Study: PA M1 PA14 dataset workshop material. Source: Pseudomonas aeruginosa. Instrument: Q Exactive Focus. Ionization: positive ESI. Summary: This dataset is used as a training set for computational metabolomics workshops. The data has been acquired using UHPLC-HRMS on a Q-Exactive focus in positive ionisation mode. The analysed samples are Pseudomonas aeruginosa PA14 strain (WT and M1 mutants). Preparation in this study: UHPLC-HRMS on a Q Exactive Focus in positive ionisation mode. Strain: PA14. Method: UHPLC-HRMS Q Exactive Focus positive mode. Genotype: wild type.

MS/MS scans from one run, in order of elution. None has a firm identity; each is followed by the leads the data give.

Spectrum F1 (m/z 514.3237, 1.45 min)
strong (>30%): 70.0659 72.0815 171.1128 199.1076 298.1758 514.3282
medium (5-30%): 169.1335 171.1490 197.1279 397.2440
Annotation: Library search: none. No formula scored well. Fragments with one fitting formula: 171.1490 C9H19N2O+, 171.1128 C8H15N2O2+, 169.1335 C9H17N2O+.

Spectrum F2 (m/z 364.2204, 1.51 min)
strong (>30%): 251.1363 [C11H20N2NaO3+] 364.2206 [precursor]
medium (5-30%): 72.0816 [C4H10N+] 120.0808 [C8H10N+] 138.0525 [C5H9NNaO2+] 154.0840 [C6H13NNaO2+] 219.1493 [C13H19N2O+] 247.1444 [C14H19N2O2+]
weak (<5%): 233.1255 [C11H18N2NaO2+] 265.1540 [C14H21N2O3+ loss of C3H10NNaO]
Annotation: Tentatively diprotin A, CCC(C)C(N)C(=O)N1CCCC1C(=O)NC(C(=O)O)C(C)CC or a related isomer (C17H31N3O4, [M+Na]+).
Candidates for C17H31N3O4 [M+Na]+, with the chance of each: diprotin A, CCC(C)C(N)C(=O)N1CCCC1C(=O)NC(C(=O)O)C(C)CC (21%); something else (79%)

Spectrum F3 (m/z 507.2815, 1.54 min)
strong (>30%): 72.0816 [C4H10N+] 231.1702 [C11H23N2O3+]
medium (5-30%): 70.0659 [C4H8N+] 86.0971 [C5H12N+] 132.1021 [C6H14NO2+] 162.0549 [C9H8NO2+] 229.1544 [C11H21N2O3+]
weak (<5%): 136.0756 185.1647 213.1239
Annotation: Best ion formula, uncertain: C25H39N4O7+. The call may need more than this one scan.

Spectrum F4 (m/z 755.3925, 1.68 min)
strong (>30%): 70.0659 [C4H8N+] 86.0971 [C5H12N+] 212.1028 [C9H14N3O3+] 229.1546 [C11H21N2O3+] 440.2501
medium (5-30%): 167.0815 [C8H11N2O2+] 184.1079 [C8H14N3O2+] 195.0762 [C9H11N2O3+] 527.2448 [C22H35N6O9+] 755.3925 [precursor]
Annotation: Likely formula C33H54N8O12 ([M+H]+, ion C33H55N8O12+).

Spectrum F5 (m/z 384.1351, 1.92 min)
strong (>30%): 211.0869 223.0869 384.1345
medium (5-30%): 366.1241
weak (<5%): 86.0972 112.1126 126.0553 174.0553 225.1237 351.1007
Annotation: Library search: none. Tentative formulas, best first: C20H19FN3O4+ (score 0.11, explains 88%); C23H18N3O3+ (score 0.10, explains 82%). Precursor loses H2O to 366.1241.

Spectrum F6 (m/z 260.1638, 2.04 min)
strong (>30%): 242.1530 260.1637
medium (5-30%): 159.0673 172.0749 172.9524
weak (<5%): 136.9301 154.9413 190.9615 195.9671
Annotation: Likely formula C16H21NO2 ([M+H]+, ion C16H22NO2+).

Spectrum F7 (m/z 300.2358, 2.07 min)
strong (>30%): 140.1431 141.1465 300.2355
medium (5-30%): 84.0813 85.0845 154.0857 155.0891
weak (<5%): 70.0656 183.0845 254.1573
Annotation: Best ion formula, uncertain: C16H31N2O3+. What was isolated is the M+1 isotope of that ion.

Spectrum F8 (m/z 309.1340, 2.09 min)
strong (>30%): 159.0549 [C9H7N2O+] 291.1232 [C17H15N4O+ loss of H2O] 309.1336 [precursor]
medium (5-30%): 149.0707 [C8H9N2O+] 177.0654 [C9H9N2O2+] 196.0940 205.0602 215.0810 [C12H11N2O2+ loss of C5H6N2] 264.1125 [C16H14N3O+ loss of CH3NO] 282.1230 [C16H16N3O2+ loss of HCN]
Annotation: Likely formula C17H16N4O2 ([M+H]+, ion C17H17N4O2+).

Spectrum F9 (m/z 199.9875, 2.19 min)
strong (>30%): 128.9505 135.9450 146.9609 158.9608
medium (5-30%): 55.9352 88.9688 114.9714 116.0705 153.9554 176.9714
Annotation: Likely inorganic or metal-containing ion.

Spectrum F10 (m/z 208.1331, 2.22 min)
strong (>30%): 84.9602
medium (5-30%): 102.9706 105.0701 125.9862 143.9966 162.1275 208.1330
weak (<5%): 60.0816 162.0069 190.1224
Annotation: Best ion formula, uncertain: C12H18NO2+. The call may need more than this one scan. Some main peaks are unassigned, so the spectrum may be mixed.

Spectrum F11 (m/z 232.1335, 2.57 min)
strong (>30%): 232.1332 [precursor]
medium (5-30%): 159.0679 [C10H9NO+•] 162.0550 [C9H8NO2+ loss of C5H10]
weak (<5%): 120.0448 [C7H6NO+] 172.0758 [C11H10NO+ loss of C3H8O] 175.0625 186.0913 [C12H12NO+ loss of C2H6O]
Annotation: Tentatively 1-hydroxy-2-pentylquinolin-4-one, CCCCCc1cc(=O)c2ccccc2n1O (C14H17NO2, [M+H]+).
Candidates for C14H17NO2 [M+H]+, with the chance of each: 1-hydroxy-2-pentylquinolin-4-one, CCCCCc1cc(=O)c2ccccc2n1O (51%); something else (49%)

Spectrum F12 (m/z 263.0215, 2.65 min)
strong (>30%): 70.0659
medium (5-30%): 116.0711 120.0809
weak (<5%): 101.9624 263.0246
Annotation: The ion is C13H8KN2O2+. Another ion of the same compound would help confirm this.

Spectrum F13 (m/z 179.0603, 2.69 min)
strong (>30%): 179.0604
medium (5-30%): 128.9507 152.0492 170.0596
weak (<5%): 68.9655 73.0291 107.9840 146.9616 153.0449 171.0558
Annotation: The ion is C12H7N2+. May be an in-source fragment.

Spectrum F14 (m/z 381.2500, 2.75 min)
strong (>30%): 109.0765 [C6H9N2+]
medium (5-30%): 70.0659 [C4H8N+] 86.0971 [C5H12N+] 98.0971 [C6H12N+] 167.1544 [C10H19N2+] 195.1489 [C11H19N2O+] 222.1602 [C12H20N3O+] 223.1441 [C12H19N2O2+] 250.1551 [C13H20N3O2+] 354.2387 [C18H32N3O4+ loss of HCN]
Annotation: Likely formula C19H32N4O4 ([M+H]+, ion C19H33N4O4+). Likely class: Carboxylic acids and derivatives.

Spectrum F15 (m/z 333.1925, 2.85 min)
strong (>30%): 192.1130 [C10H14N3O+] 220.1077 [C11H14N3O2+] 287.1864 [C16H23N4O+ loss of CH2O2] 333.1919 [precursor]
medium (5-30%): 174.1025 [C10H12N3+]
weak (<5%): 147.0917 [C9H11N2+] 219.1247 [C11H15N4O+] 234.1488 [C14H20NO2+ loss of C3H5N3O] 269.1754 [C16H21N4+ loss of CH2O2 + H2O] 287.2157
Annotation: Likely formula C17H24N4O3 ([M+H]+, ion C17H25N4O3+).

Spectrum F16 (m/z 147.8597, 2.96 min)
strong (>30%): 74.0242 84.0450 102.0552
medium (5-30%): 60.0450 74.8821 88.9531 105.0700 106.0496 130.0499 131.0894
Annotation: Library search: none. No formula scored well.

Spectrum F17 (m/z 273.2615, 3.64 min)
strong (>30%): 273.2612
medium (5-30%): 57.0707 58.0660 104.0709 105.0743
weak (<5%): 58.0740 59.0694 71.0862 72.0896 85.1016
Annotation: [M+H]+ of C16H33NO2; probably 2-(Dodecyldimethylammonio)acetate, CCCCCCCCCCCC[N+](C)(C)CC(=O)[O-] or a near isomer. What was isolated is the M+1 isotope of that ion.

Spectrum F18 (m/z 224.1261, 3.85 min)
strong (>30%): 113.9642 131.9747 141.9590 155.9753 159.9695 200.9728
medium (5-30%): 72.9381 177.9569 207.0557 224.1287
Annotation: Likely inorganic or metal-containing ion.

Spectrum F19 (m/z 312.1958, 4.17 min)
strong (>30%): 184.0759 312.1958
medium (5-30%): 67.0552 159.0680 172.0759 185.0836 196.0755 198.0914
weak (<5%): 162.0549 199.0997
Annotation: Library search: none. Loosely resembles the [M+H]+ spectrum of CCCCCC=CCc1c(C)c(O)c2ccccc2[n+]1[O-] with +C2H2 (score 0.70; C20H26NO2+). Tentative formulas, best first: C20H26NO2+ (score 0.90, explains 84%). The first would be C20H25NO2 as [M+H]+. Under C20H26NO2+: fragments: 198.0914 C13H12NO+, 196.0755 C13H10NO+, 184.0759 C12H10NO+, 172.0759 C11H10NO+, 162.0549 C9H8NO2+, 67.0552 C5H7+.

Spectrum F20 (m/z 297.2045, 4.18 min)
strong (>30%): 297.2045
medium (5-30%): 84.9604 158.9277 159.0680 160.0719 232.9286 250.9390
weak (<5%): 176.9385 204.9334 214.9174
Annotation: Likely inorganic or metal-containing ion.

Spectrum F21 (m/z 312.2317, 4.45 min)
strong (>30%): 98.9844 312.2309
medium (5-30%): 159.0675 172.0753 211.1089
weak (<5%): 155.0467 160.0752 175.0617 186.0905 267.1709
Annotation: The ion is C21H30NO+. A better scan would help confirm this.

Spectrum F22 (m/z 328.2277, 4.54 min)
strong (>30%): 328.2274 [precursor]
medium (5-30%): 159.0685 [C10H9NO+•] 162.0553 [C9H8NO2+] 172.0757 [C11H10NO+]
weak (<5%): 55.0551 [C4H7+] 160.0755 [C10H10NO+] 175.0627 [C10H9NO2+•] 188.0702 [C11H10NO2+] 216.1015 [C13H14NO2+] 310.2169 [C21H28NO+ loss of H2O]
Annotation: Likely formula C21H29NO2 ([M+H]+, ion C21H30NO2+). Likely class: Quinolines and derivatives.
Candidates for C21H29NO2 [M+H]+, with the chance of each: CCCCCCCCCCC=Cc1cc(=O)c2ccccc2n1O (in silico) (6%); 1-hydroxy-3-methyl-2-[(E)-undec-2-enyl]quinolin-4-one, CCCCCCCCC=CCc1c(C)c(=O)c2ccccc2n1O (5%); something else (89%)

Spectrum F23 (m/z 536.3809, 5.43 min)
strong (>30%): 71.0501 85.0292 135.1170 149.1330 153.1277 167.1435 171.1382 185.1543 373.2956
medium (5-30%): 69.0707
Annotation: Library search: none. No formula scored well. Fragments with one fitting formula: 171.1382 C10H19O2+, 167.1435 C11H19O+, 153.1277 C10H17O+, 149.1330 C11H17+, 135.1170 C10H15+.

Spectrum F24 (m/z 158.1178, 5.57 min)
strong (>30%): 86.0972 [C5H12N+ loss of C3H4O2] 112.1125 [C7H14N+ loss of CH2O2]
medium (5-30%): 56.0504 [C3H6N+] 69.0707 [C5H9+ loss of C3H7NO2] 70.0660 [C4H8N+ loss of C4H8O2] 87.0558 102.0554 [C4H8NO2+ loss of C4H8] 112.0762 [C6H10NO+ loss of C2H6O] 130.1225 [C7H16NO+ loss of CO] 158.1171 [precursor]
Annotation: Likely formula C8H15NO2 ([M+H]+, ion C8H16NO2+).
Candidates for C8H15NO2 [M+H]+, with the chance of each: 2-(ethenylamino)-4-methylpentanoic acid, C=CNC(CC(C)C)C(=O)O (13%); 2-methyl-4-(2-methylpropyl)-1,3-oxazolidin-5-one, CC(C)CC1NC(C)OC1=O (4%); something else (83%)

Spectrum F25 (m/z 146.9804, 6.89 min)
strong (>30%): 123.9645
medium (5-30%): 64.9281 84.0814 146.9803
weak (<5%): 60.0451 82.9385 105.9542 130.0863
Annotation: Likely inorganic or metal-containing ion.

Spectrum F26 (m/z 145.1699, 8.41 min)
strong (>30%): 100.1125 [C6H14N+ loss of C2H7N]
medium (5-30%): 72.0815 [C4H10N+ loss of C4H11N] 81.0150 90.0201 100.0761 121.9663
weak (<5%): 72.0097 72.0451 86.0971 99.0445
Annotation: Best ion formula, uncertain: C8H21N2+. The call may need more than this one scan.
